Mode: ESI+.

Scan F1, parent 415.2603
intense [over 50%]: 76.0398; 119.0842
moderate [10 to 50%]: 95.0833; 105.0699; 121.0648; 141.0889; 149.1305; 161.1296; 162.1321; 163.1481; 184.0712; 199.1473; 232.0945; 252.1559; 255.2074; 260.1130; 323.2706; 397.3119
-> Fragments with one fitting formula: 163.1481 C12H19+, 105.0699 C8H9+, 76.0398 C2H6NO2+. Formula: undetermined. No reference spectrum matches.

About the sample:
Source: Homo sapiens
Instrument: 6545 Q-TOF LC/MS
Project: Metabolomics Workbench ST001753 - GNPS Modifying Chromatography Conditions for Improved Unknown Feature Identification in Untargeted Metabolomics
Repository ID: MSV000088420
